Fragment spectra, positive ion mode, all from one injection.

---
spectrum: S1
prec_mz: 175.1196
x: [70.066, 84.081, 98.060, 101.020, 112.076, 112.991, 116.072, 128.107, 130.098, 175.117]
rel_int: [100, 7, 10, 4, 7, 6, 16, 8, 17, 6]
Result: Likely Arginine, NC(N)=NCCCC(N)C(=O)O (C6H14N4O2, [M+H]+). Estimated probability 0.82. Observed at 16 s.
Chance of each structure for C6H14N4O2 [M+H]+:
  Arginine, NC(N)=NCCCC(N)C(=O)O: 0.82
  something else: 0.18
Peak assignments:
  175.117 = C6H15N4O2+ precursor
  130.098 = C5H12N3O+ (loss of CH3NO)
  116.072 = C5H10NO2+ (piece *CCCC(N)C(=O)O)
  98.060 = C5H8NO+ (loss of CH7N3O)
  84.081 = C5H10N+ (loss of CH5N3O2)
  70.066 = C4H8N+

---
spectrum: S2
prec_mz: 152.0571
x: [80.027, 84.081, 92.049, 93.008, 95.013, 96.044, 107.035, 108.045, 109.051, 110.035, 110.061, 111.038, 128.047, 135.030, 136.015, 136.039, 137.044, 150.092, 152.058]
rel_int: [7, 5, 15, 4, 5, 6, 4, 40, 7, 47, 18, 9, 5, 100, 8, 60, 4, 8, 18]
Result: The ion is C5H6N5O+. A better scan would help confirm this. Estimated probability 0.93. Observed at 29 s.
Peak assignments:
  152.058 = C5H6N5O+ precursor
  135.030 = C5H3N4O+ (loss of NH3)
  110.035 = C4H4N3O+ (loss of CH2N2)
  107.035 = C4H3N4+ (loss of CH3NO)
  93.008 = C4HN2O+ (loss of CH5N3)

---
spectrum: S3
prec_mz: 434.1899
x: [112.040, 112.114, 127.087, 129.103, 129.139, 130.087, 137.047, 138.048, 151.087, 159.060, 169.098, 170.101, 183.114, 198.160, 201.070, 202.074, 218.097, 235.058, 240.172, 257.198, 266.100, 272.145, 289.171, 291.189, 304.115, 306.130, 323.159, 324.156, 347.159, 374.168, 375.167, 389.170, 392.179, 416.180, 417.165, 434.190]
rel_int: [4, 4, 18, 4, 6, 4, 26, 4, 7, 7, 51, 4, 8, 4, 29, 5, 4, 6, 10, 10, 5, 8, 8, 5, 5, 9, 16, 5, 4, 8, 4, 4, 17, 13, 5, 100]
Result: Likely formula C17H31N5O4S2 ([M+H]+, ion C17H32N5O4S2+). A better scan would help confirm this. Estimated probability 0.81. Observed at 29 s.
Peak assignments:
  434.190 = C17H32N5O4S2+ precursor
  417.165 = C17H29N4O4S2+ (loss of NH3)
  416.180 = C17H30N5O3S2+ (loss of H2O)
  392.179 = C15H30N5O3S2+ (loss of C2H2O)
  389.170 = C16H29N4O3S2+ (loss of CH3NO)
  374.168 = C15H28N5O2S2+ (loss of C2H4O2)
  347.159 = C14H27N4O2S2+ (loss of C3H5NO2)
  323.159 = C12H27N4O2S2+
  289.171 = C12H25N4O2S+
  272.145 = C12H22N3O2S+
  266.100 = C9H20N3O2S2+
  257.198 = C12H25N4O2+
  240.172 = C12H22N3O2+
  198.160 = C10H20N3O+
  183.114 = C9H15N2O2+
  169.098 = C8H13N2O2+
  159.060 = C6H11N2OS+
  151.087 = C8H11N2O+
  130.087 = C6H12NO2+
  129.139 = C7H17N2+
  129.103 = C6H13N2O+
  127.087 = C6H11N2O+
  112.114 = C7H14N+
  112.040 = C5H6NO2+

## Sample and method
Species: Mus musculus
MS platform: maXis
Study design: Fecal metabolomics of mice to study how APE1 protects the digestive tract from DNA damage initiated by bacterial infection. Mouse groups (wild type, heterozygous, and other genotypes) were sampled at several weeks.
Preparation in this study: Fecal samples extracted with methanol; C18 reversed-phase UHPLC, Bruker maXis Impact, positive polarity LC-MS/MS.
This injection: material: feces; method: C18 RP-UHPLC, positive mode, maXis Impact; extract: methanol
Dataset: SEED Mouse Fecal
Accession: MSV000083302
